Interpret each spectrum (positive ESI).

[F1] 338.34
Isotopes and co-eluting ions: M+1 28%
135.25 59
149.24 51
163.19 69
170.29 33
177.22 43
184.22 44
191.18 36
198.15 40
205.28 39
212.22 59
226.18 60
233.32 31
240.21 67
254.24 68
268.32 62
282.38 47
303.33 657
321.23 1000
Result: Tentative composition C22H44NO+. This spectrum alone may not be enough to confirm it. Retention 40.9 min. Collision energy 35.

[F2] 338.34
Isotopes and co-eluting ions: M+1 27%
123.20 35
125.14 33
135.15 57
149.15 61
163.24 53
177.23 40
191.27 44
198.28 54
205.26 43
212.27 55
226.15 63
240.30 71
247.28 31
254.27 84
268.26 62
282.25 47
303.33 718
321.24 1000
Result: Tentative composition C22H44NO+. This spectrum alone may not be enough to confirm it. Retention 40.9 min. Collision energy 35.

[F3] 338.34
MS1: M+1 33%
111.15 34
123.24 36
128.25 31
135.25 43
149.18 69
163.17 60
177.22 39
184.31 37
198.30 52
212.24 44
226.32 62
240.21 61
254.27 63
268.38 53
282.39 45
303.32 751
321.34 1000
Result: Tentative composition C22H44NO+. This spectrum alone may not be enough to confirm it. (p = 0.72). Retention 40.9 min. Collision energy 35.

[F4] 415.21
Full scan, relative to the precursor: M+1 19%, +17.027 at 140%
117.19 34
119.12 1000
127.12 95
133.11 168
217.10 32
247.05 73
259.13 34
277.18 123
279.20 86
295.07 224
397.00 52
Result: Tentative composition C24H31O6+. This spectrum alone may not be enough to confirm it. Retention 40.6 min. Collision energy 35.

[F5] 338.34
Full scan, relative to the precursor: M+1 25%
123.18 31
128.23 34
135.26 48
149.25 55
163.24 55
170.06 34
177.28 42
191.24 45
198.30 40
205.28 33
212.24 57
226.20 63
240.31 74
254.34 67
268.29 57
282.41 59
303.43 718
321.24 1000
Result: Tentative composition C22H44NO+. This spectrum alone may not be enough to confirm it. Retention 41.0 min. Collision energy 35.

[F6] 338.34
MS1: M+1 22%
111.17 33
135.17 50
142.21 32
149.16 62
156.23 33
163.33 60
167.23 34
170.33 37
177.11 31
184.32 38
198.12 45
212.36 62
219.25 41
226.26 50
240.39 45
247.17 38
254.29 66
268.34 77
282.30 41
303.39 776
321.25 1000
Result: Tentative composition C22H44NO+. This spectrum alone may not be enough to confirm it. Retention 40.7 min. Collision energy 35.

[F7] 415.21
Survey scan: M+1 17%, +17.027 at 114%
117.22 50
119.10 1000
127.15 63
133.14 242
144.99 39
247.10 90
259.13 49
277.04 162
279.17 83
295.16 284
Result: Tentative composition C24H31O6+. This spectrum alone may not be enough to confirm it. Retention 40.6 min. Collision energy 35.

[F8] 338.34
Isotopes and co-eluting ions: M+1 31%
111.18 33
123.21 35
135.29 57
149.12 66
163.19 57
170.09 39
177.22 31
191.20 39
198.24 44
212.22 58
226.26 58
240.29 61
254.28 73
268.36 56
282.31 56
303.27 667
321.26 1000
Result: Tentative composition C22H44NO+. This spectrum alone may not be enough to confirm it. Retention 41.0 min. Collision energy 35.

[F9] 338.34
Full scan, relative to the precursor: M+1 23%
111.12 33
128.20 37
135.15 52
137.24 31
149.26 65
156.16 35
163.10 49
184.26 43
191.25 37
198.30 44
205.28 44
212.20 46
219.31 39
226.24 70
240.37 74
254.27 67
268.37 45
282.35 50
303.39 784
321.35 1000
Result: Tentative composition C22H44NO+. This spectrum alone may not be enough to confirm it. Retention 41.0 min. Collision energy 35.

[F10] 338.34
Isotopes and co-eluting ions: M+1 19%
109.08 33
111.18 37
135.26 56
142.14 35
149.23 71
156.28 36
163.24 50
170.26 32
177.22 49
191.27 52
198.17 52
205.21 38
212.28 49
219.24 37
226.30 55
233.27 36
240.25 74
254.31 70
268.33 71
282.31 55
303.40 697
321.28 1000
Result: Tentative composition C22H44NO+. This spectrum alone may not be enough to confirm it. Retention 40.8 min. Collision energy 35.

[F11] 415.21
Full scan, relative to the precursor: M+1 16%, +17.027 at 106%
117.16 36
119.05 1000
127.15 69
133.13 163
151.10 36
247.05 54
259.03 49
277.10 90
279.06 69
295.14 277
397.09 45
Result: Tentative composition C24H31O6+. This spectrum alone may not be enough to confirm it. Retention 40.5 min. Collision energy 35.

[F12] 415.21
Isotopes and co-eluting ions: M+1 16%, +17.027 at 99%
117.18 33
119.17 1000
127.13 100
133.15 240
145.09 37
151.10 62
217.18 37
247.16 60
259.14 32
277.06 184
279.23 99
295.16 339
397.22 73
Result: Tentative composition C24H31O6+. This spectrum alone may not be enough to confirm it. Retention 40.5 min. Collision energy 35.

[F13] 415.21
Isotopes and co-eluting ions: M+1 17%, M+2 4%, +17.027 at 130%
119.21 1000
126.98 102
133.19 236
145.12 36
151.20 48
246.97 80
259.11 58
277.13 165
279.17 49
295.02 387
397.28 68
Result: Tentative composition C24H31O6+. This spectrum alone may not be enough to confirm it. Retention 40.6 min. Collision energy 35.

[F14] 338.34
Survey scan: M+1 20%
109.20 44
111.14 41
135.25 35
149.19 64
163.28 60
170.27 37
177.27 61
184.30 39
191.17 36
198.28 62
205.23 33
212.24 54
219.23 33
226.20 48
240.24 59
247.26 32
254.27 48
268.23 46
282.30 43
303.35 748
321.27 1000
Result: Tentative composition C22H44NO+. This spectrum alone may not be enough to confirm it. Retention 40.9 min. Collision energy 35.

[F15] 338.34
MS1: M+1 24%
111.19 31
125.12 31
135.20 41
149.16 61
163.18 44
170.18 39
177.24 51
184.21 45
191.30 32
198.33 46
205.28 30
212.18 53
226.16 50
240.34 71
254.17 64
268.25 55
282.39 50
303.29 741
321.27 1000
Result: Tentative composition C22H44NO+. This spectrum alone may not be enough to confirm it. Retention 40.7 min. Collision energy 35.

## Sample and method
Study organism: Brassica oleracea var. capitata
Acquired on: LTQ-FT (Thermo Fisher Scientific)
Run details: organism: Brassica oleracea var. capitata; treatment: 6t compost; tissue: leaf; cultivar: YR Seisyun
Dataset: Effect of compost for cabbage metabolites
